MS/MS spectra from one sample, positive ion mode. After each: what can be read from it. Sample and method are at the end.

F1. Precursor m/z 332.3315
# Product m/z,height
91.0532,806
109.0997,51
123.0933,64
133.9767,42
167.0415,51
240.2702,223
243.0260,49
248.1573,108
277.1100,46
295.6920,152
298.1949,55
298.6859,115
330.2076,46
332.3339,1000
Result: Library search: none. Formula candidates: C23H42N+ (score 0.11, explains 21%). By mass alone: 109.0997 C8H13+, 91.0532 C7H7+. Often a marker: 91.0532 (benzyl or tropylium); isomers are possible. It comes off at 5.4 min.

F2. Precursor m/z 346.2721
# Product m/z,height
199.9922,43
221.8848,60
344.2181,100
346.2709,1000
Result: The ion is C20H37NNaO2+. This ion alone may not settle the call. It comes off at 5.6 min.

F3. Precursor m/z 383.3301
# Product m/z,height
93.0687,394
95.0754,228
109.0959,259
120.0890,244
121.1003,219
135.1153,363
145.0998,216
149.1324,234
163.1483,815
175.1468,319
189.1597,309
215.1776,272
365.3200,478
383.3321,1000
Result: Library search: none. No confident formula. By mass alone: 149.1324 C11H17+, 145.0998 C11H13+, 135.1153 C10H15+, 121.1003 C9H13+, 93.0687 C7H9+. It comes off at 5.6 min.

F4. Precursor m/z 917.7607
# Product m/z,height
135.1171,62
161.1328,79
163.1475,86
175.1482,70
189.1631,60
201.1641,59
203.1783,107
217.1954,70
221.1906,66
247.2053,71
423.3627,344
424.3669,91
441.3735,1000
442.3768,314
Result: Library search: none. No confident formula. By mass alone: 163.1475 C12H19+. It comes off at 5.6 min.

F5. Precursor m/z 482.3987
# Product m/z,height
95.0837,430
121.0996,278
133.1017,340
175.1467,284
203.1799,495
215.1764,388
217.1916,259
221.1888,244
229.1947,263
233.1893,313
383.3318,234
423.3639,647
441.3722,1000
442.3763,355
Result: The ion is C32H52NO2+. This ion alone may not settle the call. It comes off at 5.7 min.

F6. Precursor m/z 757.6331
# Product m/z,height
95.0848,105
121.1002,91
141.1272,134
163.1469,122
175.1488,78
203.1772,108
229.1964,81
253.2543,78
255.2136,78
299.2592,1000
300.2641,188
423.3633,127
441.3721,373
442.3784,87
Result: Ion formula probably C48H85O6+. It comes off at 5.7 min.

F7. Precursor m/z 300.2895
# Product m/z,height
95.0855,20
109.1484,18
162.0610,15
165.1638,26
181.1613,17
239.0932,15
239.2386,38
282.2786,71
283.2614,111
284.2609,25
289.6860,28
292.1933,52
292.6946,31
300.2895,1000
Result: The ion is C18H38NO2+. It comes off at 5.8 min.

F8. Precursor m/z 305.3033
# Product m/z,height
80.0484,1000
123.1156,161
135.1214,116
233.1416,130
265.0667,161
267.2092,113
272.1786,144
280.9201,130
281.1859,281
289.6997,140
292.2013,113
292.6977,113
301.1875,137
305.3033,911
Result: Ion formula probably C21H38N+. The selected precursor is its M+1 isotope peak. It comes off at 5.8 min.

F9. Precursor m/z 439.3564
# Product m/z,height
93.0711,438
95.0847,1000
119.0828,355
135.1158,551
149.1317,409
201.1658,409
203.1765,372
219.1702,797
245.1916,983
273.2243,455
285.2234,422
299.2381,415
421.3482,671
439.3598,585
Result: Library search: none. No confident formula. By mass alone: 149.1317 C11H17+, 135.1158 C10H15+, 95.0847 C7H11+. It comes off at 5.8 min.

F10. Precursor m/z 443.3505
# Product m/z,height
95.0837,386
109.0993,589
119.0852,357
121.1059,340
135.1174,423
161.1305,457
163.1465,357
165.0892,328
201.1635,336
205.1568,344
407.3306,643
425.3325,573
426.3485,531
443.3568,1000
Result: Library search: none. No confident formula. By mass alone: 163.1465 C12H19+, 119.0852 C9H11+. It comes off at 5.9 min.

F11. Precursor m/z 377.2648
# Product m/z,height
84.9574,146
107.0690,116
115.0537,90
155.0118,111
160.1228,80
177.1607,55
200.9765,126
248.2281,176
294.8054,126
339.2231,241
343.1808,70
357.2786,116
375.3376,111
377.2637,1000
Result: Ion formula probably C21H38NaO4+. This scan alone may not settle the call. It comes off at 6.0 min.

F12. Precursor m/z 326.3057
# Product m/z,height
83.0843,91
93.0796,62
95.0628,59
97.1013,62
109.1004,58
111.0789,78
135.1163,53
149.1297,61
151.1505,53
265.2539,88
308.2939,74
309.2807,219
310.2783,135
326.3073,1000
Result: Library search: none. No confident formula. Neutral losses: H2O to 308.2939. By mass alone: 109.1004 C8H13+, 97.1013 C7H13+, 83.0843 C6H11+. It comes off at 6.1 min.

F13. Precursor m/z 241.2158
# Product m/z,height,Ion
81.0687,149,C6H9+
83.0841,333,C6H11+
101.0563,130,
107.0232,130,
109.1001,174,C8H13+
115.0735,156,
125.0972,174,
129.0906,156,C7H13O2+
149.1324,163,
181.1584,232,C12H21O+ (C3H8O lost)
205.1946,1000,C15H25+ (2 H2O lost)
223.2067,536,
224.2058,145,
241.2148,304,C15H29O2+ precursor
Result: Likely formula C15H28O2 ([M+H]+, ion C15H29O2+). Class: Lactones. Confidence 0.85. It comes off at 6.1 min.
Possible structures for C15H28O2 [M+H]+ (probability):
  5-undecyloxolan-2-one, CCCCCCCCCCCC1CCC(=O)O1, p=22%
  Cyclopentadecanolide, O=C1CCCCCCCCCCCCCCO1, p=7%
  6-decyloxan-2-one, CCCCCCCCCCC1CCCC(=O)O1, p=3%
  not listed, p=68%

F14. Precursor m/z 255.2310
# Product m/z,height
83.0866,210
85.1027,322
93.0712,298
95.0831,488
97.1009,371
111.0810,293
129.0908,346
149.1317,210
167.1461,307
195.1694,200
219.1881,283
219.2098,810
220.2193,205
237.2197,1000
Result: The ion is C16H31O2+. Some main peaks are unassigned, so the spectrum may be mixed. It comes off at 6.3 min.

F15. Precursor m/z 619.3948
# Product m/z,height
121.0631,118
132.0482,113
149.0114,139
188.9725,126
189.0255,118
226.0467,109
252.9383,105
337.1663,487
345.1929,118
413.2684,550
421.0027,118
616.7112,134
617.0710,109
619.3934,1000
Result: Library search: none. No confident formula. It comes off at 6.5 min.

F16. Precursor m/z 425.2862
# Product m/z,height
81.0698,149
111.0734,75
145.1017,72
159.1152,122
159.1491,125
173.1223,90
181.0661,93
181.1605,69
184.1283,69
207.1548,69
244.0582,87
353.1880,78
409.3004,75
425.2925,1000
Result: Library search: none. No confident formula. By mass alone: 159.1491 C8H19N2O+, 159.1152 C12H15+, 81.0698 C6H9+. It comes off at 6.6 min.

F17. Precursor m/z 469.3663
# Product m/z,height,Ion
95.0849,143,C7H11+
111.0798,115,C7H11O+
119.0857,111,C9H11+
159.1168,139,C12H15+
177.1644,182,
189.1644,216,
203.1770,220,C15H23+
207.1723,153,C14H23O+
217.1930,209,C16H25+
269.2249,143,C20H29+
275.1989,139,C18H27O2+
365.3239,118,
423.3611,1000,C30H47O+ (CH2O2 lost)
424.3671,200,
Result: Likely formula C31H48O3 ([M+H]+, ion C31H49O3+). Class: Prenol lipids. Confidence 0.76. It comes off at 6.6 min.

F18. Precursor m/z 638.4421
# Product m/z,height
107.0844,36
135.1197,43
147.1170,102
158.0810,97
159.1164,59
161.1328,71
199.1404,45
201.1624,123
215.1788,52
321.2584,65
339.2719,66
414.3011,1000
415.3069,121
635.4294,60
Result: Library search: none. No confident formula. By mass alone: 159.1164 C12H15+, 158.0810 C7H12NO3+. It comes off at 6.7 min.

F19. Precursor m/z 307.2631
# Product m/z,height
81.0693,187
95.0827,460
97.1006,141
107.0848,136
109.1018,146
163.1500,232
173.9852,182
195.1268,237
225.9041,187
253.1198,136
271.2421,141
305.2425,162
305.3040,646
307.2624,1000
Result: Ion formula probably C20H35O2+. Some main peaks are unassigned, so the spectrum may be mixed. It comes off at 6.8 min.

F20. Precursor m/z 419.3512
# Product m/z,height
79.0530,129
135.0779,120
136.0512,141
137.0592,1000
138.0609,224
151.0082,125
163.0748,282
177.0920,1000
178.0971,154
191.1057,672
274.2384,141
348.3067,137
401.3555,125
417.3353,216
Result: Ion formula probably C27H47O3+. This scan alone may not settle the call. It comes off at 7.0 min.

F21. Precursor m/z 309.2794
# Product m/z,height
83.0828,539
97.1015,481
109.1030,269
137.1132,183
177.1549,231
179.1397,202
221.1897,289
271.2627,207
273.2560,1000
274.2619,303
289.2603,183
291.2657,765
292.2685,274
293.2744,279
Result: The ion is C20H37O2+. Some main peaks are unassigned, so the spectrum may be mixed. It comes off at 7.3 min.

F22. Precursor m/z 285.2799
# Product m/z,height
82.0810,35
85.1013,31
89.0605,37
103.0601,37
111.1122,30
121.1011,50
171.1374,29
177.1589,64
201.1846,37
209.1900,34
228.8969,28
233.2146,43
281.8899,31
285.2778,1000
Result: The ion is C18H37O2+. This scan alone may not settle the call. It comes off at 7.6 min.

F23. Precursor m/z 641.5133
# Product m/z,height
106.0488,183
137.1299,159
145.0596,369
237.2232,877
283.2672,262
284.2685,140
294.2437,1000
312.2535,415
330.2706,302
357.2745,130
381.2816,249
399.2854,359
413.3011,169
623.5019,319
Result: The ion is C36H69N2O7+. This scan alone may not settle the call. It comes off at 8.9 min.

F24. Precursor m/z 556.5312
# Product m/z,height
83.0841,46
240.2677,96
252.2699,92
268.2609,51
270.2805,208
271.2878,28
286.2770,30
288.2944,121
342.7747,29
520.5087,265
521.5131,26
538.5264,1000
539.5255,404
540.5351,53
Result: The ion is C34H70NO4+. It comes off at 9.0 min.

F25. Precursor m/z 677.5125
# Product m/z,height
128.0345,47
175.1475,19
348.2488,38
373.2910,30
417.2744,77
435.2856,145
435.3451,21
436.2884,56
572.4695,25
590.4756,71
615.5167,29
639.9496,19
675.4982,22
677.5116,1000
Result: Ion formula probably C44H69O5+. This ion alone may not settle the call. It comes off at 9.0 min.

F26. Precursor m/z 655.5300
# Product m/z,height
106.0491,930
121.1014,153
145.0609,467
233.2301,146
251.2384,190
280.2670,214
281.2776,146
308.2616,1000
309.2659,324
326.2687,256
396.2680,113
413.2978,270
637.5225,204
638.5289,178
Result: The ion is C42H71O5+. This scan alone may not settle the call. Some main peaks are unassigned, so the spectrum may be mixed. It comes off at 9.0 min.

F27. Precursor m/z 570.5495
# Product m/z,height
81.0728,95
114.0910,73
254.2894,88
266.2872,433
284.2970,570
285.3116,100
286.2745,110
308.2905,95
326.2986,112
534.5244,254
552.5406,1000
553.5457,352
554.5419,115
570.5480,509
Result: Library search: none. No confident formula. Neutral losses: 2 H2O to 534.5244. By mass alone: 114.0910 C6H12NO+. It comes off at 9.4 min.

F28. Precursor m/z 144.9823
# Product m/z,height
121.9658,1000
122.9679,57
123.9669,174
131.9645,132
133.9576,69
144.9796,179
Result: Reads as inorganic or metal-containing ion. Confidence 0.80. It comes off at 9.9 min.

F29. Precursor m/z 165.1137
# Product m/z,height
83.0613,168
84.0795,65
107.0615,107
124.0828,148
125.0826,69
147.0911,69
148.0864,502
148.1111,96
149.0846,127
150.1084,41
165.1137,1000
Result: The ion is C8H13N4+. This scan alone may not settle the call. It comes off at 10.0 min.

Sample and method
Organism or sample type: Homo sapiens
Instrument: maXis
Study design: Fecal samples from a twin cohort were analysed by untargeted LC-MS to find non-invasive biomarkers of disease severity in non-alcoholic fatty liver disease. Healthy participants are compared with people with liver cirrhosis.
Extract: methanol-water (1:1)
Method: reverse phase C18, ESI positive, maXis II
Material: feces
Clinical group: liver cirrhosis
Study: twin study
